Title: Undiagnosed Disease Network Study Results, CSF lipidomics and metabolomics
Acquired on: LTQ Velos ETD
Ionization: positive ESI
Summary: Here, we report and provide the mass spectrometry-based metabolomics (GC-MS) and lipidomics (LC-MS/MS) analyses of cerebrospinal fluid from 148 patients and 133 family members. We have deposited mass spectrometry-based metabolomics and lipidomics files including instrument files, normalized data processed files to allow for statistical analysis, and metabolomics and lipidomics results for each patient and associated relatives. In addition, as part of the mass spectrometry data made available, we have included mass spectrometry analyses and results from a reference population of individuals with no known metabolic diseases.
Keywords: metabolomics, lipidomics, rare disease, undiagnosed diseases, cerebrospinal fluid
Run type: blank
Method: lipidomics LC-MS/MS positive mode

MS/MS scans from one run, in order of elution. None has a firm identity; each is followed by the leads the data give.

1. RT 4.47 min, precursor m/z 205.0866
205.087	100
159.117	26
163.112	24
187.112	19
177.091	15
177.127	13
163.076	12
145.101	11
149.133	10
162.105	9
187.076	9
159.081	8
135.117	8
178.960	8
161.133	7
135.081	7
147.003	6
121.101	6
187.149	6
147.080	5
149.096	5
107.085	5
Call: Mass differences fit H2O to 187.076, CO to 177.091, C2H2O to 163.076, CH2O2 to 159.081.

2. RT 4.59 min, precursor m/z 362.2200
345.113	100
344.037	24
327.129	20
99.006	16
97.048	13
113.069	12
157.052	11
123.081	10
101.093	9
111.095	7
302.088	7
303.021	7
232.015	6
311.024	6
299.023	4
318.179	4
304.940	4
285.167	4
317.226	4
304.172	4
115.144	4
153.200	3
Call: Best ion formula, uncertain: C17H32NO7+. This scan alone may not settle the call. Much of the strong signal is not assigned to this ion.

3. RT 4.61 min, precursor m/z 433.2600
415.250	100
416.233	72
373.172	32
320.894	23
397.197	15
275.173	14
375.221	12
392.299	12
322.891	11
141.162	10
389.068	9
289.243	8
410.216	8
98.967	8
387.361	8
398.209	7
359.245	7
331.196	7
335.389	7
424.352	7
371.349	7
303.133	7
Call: Mass differences fit NH3 to 416.233, H2O to 415.250.

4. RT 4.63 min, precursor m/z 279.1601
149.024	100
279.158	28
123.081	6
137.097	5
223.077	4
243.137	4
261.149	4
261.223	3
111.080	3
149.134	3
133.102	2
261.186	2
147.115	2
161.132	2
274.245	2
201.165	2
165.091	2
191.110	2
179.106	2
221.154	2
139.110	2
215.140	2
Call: C16H23O4+; most likely C16H22O4 as [M+H]+. No structure assigned. Confidence 0.94.
Structure candidates for C16H22O4 [M+H]+, most likely first: 0.30 Dibutyl phthalate, CCCCOC(=O)c1ccccc1C(=O)OCCCC; 0.07 Diisobutyl phthalate, CC(C)COC(=O)c1ccccc1C(=O)OCC(C)C; 0.05 MEHP, CCCCC(CC)COC(=O)c1ccccc1C(=O)O; 0.58 none of these
Peak assignments: 279.158 C16H23O4+ (precursor); 149.024 C8H5O3+; 137.097 C9H13O+; 123.081 C8H11O+

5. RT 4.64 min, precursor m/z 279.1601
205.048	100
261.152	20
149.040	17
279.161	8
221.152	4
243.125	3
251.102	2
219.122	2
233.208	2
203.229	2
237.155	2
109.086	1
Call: Ion formula C16H23O4+; adduct and structure open. This scan alone may not settle the call. Much of the strong signal is not assigned to this ion.

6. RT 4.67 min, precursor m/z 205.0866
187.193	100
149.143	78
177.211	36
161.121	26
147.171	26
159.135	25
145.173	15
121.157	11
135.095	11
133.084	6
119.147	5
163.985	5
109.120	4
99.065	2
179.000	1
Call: Best ion formula, uncertain: C12H13O3+. This scan alone may not settle the call. Much of the strong signal is not assigned to this ion.

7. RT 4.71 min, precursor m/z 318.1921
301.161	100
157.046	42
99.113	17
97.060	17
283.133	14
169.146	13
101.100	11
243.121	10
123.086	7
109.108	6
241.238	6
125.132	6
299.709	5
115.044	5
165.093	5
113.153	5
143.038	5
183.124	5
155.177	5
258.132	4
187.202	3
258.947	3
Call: Ion formula C15H28NO6+; adduct and structure open. This scan alone may not settle the call.

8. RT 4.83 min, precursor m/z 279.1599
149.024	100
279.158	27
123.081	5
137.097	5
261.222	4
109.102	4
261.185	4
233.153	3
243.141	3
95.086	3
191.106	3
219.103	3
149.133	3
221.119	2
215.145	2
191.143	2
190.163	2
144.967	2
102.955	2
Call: C16H23O4+; most likely C16H22O4 as [M+H]+. No structure assigned. Confidence 0.96.
Structure candidates for C16H22O4 [M+H]+, most likely first: 0.30 Dibutyl phthalate, CCCCOC(=O)c1ccccc1C(=O)OCCCC; 0.07 Diisobutyl phthalate, CC(C)COC(=O)c1ccccc1C(=O)OCC(C)C; 0.05 MEHP, CCCCC(CC)COC(=O)c1ccccc1C(=O)O; 0.58 none of these
Peak assignments: 279.158 C16H23O4+ (precursor); 149.024 C8H5O3+; 137.097 C9H13O+; 123.081 C8H11O+

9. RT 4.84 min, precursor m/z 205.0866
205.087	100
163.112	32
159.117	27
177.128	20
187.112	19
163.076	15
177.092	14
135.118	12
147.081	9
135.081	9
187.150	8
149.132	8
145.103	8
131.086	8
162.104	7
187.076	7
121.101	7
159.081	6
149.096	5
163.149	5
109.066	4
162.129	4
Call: Best ion formula, uncertain: C12H13O3+. This scan alone may not settle the call.

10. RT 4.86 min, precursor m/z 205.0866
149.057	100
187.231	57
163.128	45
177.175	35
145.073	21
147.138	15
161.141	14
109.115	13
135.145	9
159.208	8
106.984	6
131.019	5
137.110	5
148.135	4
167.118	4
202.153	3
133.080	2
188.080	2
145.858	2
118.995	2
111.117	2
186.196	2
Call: Best ion formula, uncertain: C12H13O3+. This scan alone may not settle the call. Much of the strong signal is not assigned to this ion.

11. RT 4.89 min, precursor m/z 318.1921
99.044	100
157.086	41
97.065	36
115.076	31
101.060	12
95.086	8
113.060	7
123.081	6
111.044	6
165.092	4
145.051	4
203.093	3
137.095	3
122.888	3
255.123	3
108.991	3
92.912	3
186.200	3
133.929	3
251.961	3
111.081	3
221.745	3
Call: C15H28NO6+; most likely C15H24O6 as [M+NH4]+. No structure assigned. This scan alone may not settle the call. Confidence 0.87.
Peak assignments: 165.092 C10H13O2+; 157.086 C8H13O3+; 145.051 C6H9O4+; 123.081 C8H11O+; 115.076 C6H11O2+; 113.060 C6H9O2+; 111.044 C6H7O2+; 101.060 C5H9O2+; 99.044 C5H7O2+; 97.065 C6H9O+; 95.086 C7H11+

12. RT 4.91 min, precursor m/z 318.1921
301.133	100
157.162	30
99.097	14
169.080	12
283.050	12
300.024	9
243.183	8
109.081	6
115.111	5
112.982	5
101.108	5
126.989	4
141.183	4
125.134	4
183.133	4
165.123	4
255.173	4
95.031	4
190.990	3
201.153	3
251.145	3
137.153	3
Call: Ion formula C15H28NO6+; adduct and structure open. This scan alone may not settle the call. Much of the strong signal is not assigned to this ion.

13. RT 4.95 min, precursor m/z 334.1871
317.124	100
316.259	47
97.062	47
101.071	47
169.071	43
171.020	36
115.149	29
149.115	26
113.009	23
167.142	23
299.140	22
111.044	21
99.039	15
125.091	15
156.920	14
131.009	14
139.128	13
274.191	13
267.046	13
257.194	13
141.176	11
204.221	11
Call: By mass alone: 115.149 C8H19+, 101.071 C4H9N2O+.

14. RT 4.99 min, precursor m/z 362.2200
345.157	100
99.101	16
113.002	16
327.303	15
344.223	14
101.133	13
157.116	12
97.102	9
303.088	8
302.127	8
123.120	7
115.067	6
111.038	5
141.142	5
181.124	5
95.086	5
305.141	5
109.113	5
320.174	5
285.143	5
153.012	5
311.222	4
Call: Best ion formula, uncertain: C17H32NO7+. This scan alone may not settle the call. Much of the strong signal is not assigned to this ion.

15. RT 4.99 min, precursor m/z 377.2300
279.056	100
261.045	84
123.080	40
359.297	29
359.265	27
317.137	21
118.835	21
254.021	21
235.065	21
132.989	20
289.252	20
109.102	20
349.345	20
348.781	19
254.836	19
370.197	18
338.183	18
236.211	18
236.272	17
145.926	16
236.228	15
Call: Mass differences fit C2H8NO4P to 236.211. By mass alone: 109.102 C8H13+.

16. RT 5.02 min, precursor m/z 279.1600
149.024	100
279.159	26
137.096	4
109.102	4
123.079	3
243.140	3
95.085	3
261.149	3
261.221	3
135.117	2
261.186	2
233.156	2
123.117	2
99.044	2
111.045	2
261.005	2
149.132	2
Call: [M+H]+ of C16H22O4; a weak lead is Dibutyl phthalate, CCCCOC(=O)c1ccccc1C(=O)OCCCC or something close to it. Class: Benzene and substituted derivatives. Confidence 0.51.
Structure candidates for C16H22O4 [M+H]+, most likely first: 0.51 Dibutyl phthalate, CCCCOC(=O)c1ccccc1C(=O)OCCCC; 0.07 Diisobutyl phthalate, CC(C)COC(=O)c1ccccc1C(=O)OCC(C)C; 0.05 MEHP, CCCCC(CC)COC(=O)c1ccccc1C(=O)O; 0.37 none of these
Peak assignments: 279.159 C16H23O4+ (precursor); 149.024 C8H5O3+; 137.096 C9H13O+

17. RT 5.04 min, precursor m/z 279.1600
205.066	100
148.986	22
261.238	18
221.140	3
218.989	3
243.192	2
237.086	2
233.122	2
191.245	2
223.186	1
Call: Ion formula C16H23O4+; adduct and structure open. This scan alone may not settle the call. Much of the strong signal is not assigned to this ion.

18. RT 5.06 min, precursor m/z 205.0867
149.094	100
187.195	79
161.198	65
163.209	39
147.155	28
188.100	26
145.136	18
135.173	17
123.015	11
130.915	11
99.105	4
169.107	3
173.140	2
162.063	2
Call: Best ion formula, uncertain: C12H13O3+. This scan alone may not settle the call. Much of the strong signal is not assigned to this ion.

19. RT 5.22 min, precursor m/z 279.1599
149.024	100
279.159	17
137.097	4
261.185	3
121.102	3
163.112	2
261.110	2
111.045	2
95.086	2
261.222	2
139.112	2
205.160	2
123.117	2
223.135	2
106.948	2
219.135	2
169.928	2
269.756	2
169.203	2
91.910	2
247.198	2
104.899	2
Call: C16H23O4+; most likely C16H22O4 as [M+H]+. No structure assigned. Class: Benzene and substituted derivatives. Confidence 0.96.
Structure candidates for C16H22O4 [M+H]+, most likely first: 0.30 Dibutyl phthalate, CCCCOC(=O)c1ccccc1C(=O)OCCCC; 0.07 Diisobutyl phthalate, CC(C)COC(=O)c1ccccc1C(=O)OCC(C)C; 0.05 MEHP, CCCCC(CC)COC(=O)c1ccccc1C(=O)O; 0.58 none of these
Peak assignments: 279.159 C16H23O4+ (precursor); 149.024 C8H5O3+; 137.097 C9H13O+

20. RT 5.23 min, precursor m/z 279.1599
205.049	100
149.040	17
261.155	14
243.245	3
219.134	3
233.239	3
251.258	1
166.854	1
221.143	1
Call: Ion formula C16H23O4+; adduct and structure open. This scan alone may not settle the call. Much of the strong signal is not assigned to this ion.

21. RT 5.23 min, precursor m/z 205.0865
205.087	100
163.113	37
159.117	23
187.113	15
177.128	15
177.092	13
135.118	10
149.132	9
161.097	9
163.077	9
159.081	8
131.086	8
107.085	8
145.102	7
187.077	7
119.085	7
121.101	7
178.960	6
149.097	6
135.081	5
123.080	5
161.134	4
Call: Best ion formula, uncertain: C12H13O3+. This scan alone may not settle the call.

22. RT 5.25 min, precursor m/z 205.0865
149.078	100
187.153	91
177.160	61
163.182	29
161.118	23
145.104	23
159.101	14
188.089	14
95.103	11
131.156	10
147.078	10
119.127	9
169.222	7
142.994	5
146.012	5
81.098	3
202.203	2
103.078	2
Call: Best ion formula, uncertain: C12H13O3+. This scan alone may not settle the call. Much of the strong signal is not assigned to this ion.
